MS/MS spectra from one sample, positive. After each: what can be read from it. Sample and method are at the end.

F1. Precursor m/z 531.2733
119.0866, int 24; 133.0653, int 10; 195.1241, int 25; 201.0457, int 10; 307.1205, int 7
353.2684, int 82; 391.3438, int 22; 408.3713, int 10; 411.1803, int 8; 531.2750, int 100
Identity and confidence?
Fragments with one fitting formula: 119.0866 C9H11+. Ranked ion formulas (unconfirmed): C25H43N2O8S+ (score 0.16, explains 84%). It comes off at 2.7 min.

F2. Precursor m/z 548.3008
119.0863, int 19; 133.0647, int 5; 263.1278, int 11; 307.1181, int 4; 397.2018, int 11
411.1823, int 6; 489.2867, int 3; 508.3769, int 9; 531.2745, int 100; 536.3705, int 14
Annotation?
C33H42NO6+; most likely C33H38O6 as [M+NH4]+. No structure assigned. It comes off at 2.2 min.
Peak assignments: m/z 531.2745 C33H39O6+; m/z 411.1823 C24H27O6+; m/z 397.2018 C24H29O5+; m/z 263.1278 C15H19O4+; m/z 133.0647 C9H9O+; m/z 119.0863 C9H11+

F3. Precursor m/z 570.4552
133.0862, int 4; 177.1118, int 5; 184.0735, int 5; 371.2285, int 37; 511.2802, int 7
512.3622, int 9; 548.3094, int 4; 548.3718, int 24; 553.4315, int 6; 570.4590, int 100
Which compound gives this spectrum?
C29H64NO9+; most likely C29H60O9 as [M+NH4]+. No structure assigned. A better scan would help confirm this. It comes off at 2.0 min.
Peak assignments: m/z 570.4590 C29H64NO9+ (precursor); m/z 553.4315 C29H61O9+; m/z 371.2285 C16H35O9+; m/z 184.0735 C9H12O4+•; m/z 177.1118 C8H17O4+; m/z 133.0862 C6H13O3+
Candidates for C29H60O9 [M+NH4]+, with the chance of each: CCCCCCCCCCCC(C)OCCOCCOCCOCCOCCOCCOCCOCCO: 0.17; CCCCCCCCCCCCCOCCOCCOCCOCCOCCOCCOCCOCCO: 0.05; something else: 0.78

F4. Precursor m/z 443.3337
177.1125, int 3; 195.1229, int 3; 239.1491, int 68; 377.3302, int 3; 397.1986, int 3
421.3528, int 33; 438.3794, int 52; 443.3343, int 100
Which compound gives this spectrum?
The ion is C23H48NaO6+. This ion alone may not settle the call. It comes off at 2.2 min.

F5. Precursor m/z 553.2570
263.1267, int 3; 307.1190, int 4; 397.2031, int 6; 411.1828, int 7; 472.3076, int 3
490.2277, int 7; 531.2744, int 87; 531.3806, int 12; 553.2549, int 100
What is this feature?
Ion formula probably C33H38NaO6+. This ion alone may not settle the call. It comes off at 2.2 min.

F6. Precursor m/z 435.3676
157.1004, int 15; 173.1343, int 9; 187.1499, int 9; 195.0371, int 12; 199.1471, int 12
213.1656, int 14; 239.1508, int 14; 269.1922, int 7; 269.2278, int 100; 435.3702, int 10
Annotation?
The ion is C24H51O6+. A better scan would help confirm this. Much of the strong signal is not assigned to this ion. It comes off at 2.6 min.

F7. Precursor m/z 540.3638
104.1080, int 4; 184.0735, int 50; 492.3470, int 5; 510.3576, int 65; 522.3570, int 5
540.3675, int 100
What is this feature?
A weak lead: LPC 18:0;O, C26H54NO8P, [M+H]+. It comes off at 1.8 min.
Peak assignments: m/z 540.3675 C26H55NO8P+ (precursor); m/z 522.3570 C26H53NO7P+; m/z 510.3576 C25H53NO7P+; m/z 492.3470 C25H51NO6P+; m/z 184.0735 C5H15NO4P+; m/z 104.1080 C5H14NO+

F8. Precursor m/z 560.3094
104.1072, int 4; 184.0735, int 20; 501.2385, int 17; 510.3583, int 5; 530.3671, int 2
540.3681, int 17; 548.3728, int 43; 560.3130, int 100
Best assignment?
Neutral losses: C3H9N to 501.2385. Fragments with one fitting formula: 104.1072 C5H14NO+. It comes off at 1.8 min.

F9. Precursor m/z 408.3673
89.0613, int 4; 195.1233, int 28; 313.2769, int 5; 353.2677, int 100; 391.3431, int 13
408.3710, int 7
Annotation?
C22H50NO5+; most likely C22H46O5 as [M+NH4]+. No structure assigned. Much of the strong signal is not assigned to this ion. It comes off at 2.7 min.

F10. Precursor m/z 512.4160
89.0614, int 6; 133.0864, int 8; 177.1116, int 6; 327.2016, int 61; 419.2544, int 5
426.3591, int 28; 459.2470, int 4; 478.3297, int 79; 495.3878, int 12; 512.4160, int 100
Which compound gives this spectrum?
The ion is C26H58NO8+. Likely class: Organooxygen compounds. A better scan would help confirm this. It comes off at 1.7 min.
Peak assignments: m/z 512.4160 C26H58NO8+ (precursor); m/z 426.3591 C25H48NO4+; m/z 327.2016 C14H31O8+; m/z 133.0864 C6H13O3+

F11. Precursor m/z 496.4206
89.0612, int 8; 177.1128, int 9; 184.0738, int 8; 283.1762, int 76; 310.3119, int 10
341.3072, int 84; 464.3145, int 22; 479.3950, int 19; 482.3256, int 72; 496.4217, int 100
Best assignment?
The ion is C26H58NO7+. A better scan would help confirm this. It comes off at 2.5 min.

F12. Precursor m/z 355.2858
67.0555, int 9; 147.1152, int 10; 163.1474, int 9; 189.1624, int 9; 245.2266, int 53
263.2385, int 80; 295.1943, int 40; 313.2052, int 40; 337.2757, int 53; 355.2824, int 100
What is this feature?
Neutral losses: H2O to 337.2757. Ranked ion formulas (unconfirmed): C21H39O4+ (score 0.82, explains 45%). Top candidate: [M+H]+ of C21H38O4. Assuming C21H39O4+: main product ions: 337.2757 C21H37O3+, 263.2385 C18H31O+, 245.2266 C18H29+. It comes off at 2.2 min.

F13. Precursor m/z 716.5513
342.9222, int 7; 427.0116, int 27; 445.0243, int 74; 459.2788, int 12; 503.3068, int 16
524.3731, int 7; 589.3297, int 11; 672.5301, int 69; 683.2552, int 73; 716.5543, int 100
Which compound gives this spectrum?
Ion formula probably C36H78NO12+. A better scan would help confirm this. It comes off at 2.3 min.

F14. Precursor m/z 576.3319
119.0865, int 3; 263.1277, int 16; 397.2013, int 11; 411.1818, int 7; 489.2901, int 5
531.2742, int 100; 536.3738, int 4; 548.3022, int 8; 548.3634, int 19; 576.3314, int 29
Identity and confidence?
Neutral losses: C2H7N to 531.2742. Ranked ion formulas (unconfirmed): C35H46NO6+ (score 0.50, explains 76%). Assuming C35H46NO6+: main product ions: 548.3022 C33H42NO6+, 531.2742 C33H39O6+, 411.1818 C24H27O6+, 397.2013 C24H29O5+, 263.1277 C15H19O4+. It comes off at 2.2 min.

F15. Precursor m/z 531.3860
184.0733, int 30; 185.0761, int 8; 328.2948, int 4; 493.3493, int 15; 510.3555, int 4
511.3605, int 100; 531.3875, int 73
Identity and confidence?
Ion formula probably C27H56NaO8+. This ion alone may not settle the call. It comes off at 2.0 min.

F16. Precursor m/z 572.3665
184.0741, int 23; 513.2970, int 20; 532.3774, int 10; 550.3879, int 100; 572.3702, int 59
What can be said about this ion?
The ion is C28H56NNaO7P+. It comes off at 2.6 min.

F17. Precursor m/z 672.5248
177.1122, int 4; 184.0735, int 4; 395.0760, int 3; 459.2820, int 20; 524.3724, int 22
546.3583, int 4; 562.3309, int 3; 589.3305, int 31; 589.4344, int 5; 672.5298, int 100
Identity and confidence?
Ion formula probably C34H74NO11+. The call may need more than this one scan. It comes off at 2.3 min.

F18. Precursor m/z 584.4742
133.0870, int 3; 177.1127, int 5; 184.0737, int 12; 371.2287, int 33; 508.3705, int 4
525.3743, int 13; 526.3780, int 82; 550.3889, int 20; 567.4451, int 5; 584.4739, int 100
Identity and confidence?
The ion is C30H66NO9+. A better scan would help confirm this. It comes off at 2.4 min.

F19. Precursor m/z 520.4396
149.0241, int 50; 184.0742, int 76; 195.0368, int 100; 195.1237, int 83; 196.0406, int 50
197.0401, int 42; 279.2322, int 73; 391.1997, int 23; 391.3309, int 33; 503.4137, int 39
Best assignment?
Neutral losses: NH3 to 503.4137. It comes off at 2.6 min.

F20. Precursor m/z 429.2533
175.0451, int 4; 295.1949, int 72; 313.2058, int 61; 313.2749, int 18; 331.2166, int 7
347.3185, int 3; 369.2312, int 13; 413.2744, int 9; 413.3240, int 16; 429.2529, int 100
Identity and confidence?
Ranked ion formulas (unconfirmed): C19H43O6P2+ (score 0.54, explains 72%). Top candidate: [M+H]+ of C19H42O6P2. Assuming C19H43O6P2+: peaks explained: 369.2312 C17H39O4P2+, 331.2166 C14H37O4P2+, 313.2749 C19H37O3+, 313.2058 C14H35O3P2+. It comes off at 2.7 min.

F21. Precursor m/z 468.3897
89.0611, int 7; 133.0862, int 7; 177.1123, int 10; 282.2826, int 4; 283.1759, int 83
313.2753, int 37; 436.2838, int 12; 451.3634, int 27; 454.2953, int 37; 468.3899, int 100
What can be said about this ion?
C24H54NO7+; most likely C24H50O7 as [M+NH4]+. No structure assigned. A better scan would help confirm this. It comes off at 1.7 min.
Peak assignments: m/z 468.3899 C24H54NO7+ (precursor); m/z 451.3634 C24H51O7+; m/z 283.1759 C12H27O7+
Candidates for C24H50O7 [M+NH4]+, with the chance of each: Hexaethylene glycol monododecyl ether, CCCCCCCCCCCCOCCOCCOCCOCCOCCOCCO: 0.33; something else: 0.67

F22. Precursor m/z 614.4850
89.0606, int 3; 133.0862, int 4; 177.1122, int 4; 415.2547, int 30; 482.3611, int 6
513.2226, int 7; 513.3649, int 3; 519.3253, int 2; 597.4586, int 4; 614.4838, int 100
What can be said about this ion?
Ion formula probably C31H68NO10+. It comes off at 1.9 min.
Peak assignments: m/z 614.4838 C31H68NO10+ (precursor); m/z 597.4586 C31H65O10+; m/z 513.3649 C25H53O10+; m/z 482.3611 C28H50O6+•; m/z 415.2547 C18H39O10+; m/z 177.1122 C8H17O4+; m/z 133.0862 C6H13O3+; m/z 89.0606 C4H9O2+
Candidates for C31H64O10 [M+NH4]+, with the chance of each: CCCCCCCCCCCCCOCCOCCOCCOCCOCCOCCOCCOCCOCCO: 0.20; CC(C)CCCCCCCCCCOCCOCCOCCOCCOCCOCCOCCOCCOCCO: 0.03; something else: 0.77

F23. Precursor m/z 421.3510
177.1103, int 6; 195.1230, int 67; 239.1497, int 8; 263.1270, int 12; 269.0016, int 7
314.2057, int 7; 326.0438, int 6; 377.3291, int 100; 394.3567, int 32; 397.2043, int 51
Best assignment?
Ion formula probably C23H49O6+. This ion alone may not settle the call. It comes off at 2.2 min.
Peak assignments: m/z 377.3291 C21H45O5+; m/z 239.1497 C10H23O6+; m/z 195.1230 C8H19O5+

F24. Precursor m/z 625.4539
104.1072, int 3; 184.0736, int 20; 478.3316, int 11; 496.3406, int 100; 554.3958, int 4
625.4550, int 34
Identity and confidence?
Ranked ion formulas (unconfirmed): C33H61N4O7+ (score 0.15, explains 100%). It comes off at 1.7 min.

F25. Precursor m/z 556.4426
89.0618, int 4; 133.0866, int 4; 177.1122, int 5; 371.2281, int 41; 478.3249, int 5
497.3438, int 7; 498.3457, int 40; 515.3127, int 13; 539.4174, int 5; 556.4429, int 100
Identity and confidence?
The ion is C28H62NO9+. A better scan would help confirm this. It comes off at 1.6 min.

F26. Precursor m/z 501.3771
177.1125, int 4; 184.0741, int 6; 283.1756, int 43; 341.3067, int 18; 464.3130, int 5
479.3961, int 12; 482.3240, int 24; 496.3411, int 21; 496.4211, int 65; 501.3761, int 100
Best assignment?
Ion formula probably C26H54NaO7+. It comes off at 2.5 min.

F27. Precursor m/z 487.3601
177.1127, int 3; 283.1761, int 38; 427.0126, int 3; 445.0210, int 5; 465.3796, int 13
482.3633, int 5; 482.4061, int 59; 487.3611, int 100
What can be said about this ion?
Ion formula probably C25H52NaO7+. It comes off at 2.1 min.

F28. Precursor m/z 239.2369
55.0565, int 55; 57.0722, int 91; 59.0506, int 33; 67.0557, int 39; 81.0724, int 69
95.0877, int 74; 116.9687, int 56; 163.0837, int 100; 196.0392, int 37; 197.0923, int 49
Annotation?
C16H31O+; most likely C16H30O as [M+H]+. No structure assigned. Much of the strong signal is not assigned to this ion. It comes off at 2.7 min.

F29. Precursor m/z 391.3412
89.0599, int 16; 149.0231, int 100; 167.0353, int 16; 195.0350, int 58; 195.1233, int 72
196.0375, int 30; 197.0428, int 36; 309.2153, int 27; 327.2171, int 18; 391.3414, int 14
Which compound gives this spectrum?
Ion formula probably C22H47O5+. It comes off at 2.6 min.

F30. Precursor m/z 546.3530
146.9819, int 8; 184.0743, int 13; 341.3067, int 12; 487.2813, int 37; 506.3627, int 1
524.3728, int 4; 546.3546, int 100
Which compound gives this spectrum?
Probably LPC 18:0 or its isomer PC O-18:0, C26H54NO7P, as [M+Na]+. It comes off at 2.3 min.
Peak assignments: m/z 546.3546 C26H54NNaO7P+ (precursor); m/z 487.2813 C23H45NaO7P+; m/z 341.3067 C21H41O3+; m/z 146.9819 C2H5NaO4P+

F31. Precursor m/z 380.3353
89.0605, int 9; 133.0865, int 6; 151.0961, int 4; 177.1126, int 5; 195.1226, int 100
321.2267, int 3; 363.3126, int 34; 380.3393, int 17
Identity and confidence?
[M+NH4]+ of C20H42O5; probably 3,6,9,12-Tetraoxatetracosan-1-ol, CCCCCCCCCCCCOCCOCCOCCOCCO or a near isomer. Likely class: Organooxygen compounds. It comes off at 1.8 min.
Peak assignments: m/z 380.3393 C20H46NO5+ (precursor); m/z 363.3126 C20H43O5+; m/z 195.1226 C8H19O5+; m/z 151.0961 C6H15O4+
Candidates for C20H42O5 [M+NH4]+, with the chance of each: 3,6,9,12-Tetraoxatetracosan-1-ol, CCCCCCCCCCCCOCCOCCOCCOCCO: 0.79; 2-[2-[2-[2-(3-methylundecoxy)ethoxy]ethoxy]ethoxy]ethanol, CCCCCCCCC(C)CCOCCOCCOCCOCCO: 0.04; something else: 0.17

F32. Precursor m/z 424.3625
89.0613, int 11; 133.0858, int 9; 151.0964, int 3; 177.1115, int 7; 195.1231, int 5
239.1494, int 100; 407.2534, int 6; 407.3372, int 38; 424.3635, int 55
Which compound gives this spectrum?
[M+NH4]+ of C22H46O6; probably Laureth-5, CCCCCCCCCCCCOCCOCCOCCOCCOCCO or a near isomer. Likely class: Organooxygen compounds. It comes off at 1.8 min.
Peak assignments: m/z 424.3635 C22H50NO6+ (precursor); m/z 407.3372 C22H47O6+; m/z 239.1494 C10H23O6+; m/z 195.1231 C8H19O5+
Candidates for C22H46O6 [M+NH4]+, with the chance of each: Laureth-5, CCCCCCCCCCCCOCCOCCOCCOCCOCCO: 0.78; CCCCCCCCCCC(C)OCCOCCOCCOCCOCCO: 0.04; something else: 0.18

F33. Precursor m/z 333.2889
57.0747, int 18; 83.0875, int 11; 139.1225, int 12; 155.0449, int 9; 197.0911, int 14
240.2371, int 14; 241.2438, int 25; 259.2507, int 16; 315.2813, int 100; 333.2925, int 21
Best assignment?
Ranked ion formulas (unconfirmed): C21H37N2O+ (score 0.58, explains 19%). Top candidate: [M+H]+ of C21H36N2O. Assuming C21H37N2O+: fragment formulas: 315.2813 C21H35N2+, 139.1225 C8H15N2+. It comes off at 2.7 min.

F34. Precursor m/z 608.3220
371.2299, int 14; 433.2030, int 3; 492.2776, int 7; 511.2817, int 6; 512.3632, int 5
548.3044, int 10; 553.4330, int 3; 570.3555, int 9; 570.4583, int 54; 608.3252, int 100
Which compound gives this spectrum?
Neutral losses: C2H4O2 to 548.3044. It comes off at 2.0 min.

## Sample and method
Species: Mus musculus
Time: 10.5 months of age
Material: plasma
Treatment: control diet (maternal)
Method: QTOF positive mode
Data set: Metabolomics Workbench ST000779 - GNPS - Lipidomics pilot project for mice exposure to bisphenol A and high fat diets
Keywords: Metabolomics Workbench, ST000779, MS analysis
MassIVE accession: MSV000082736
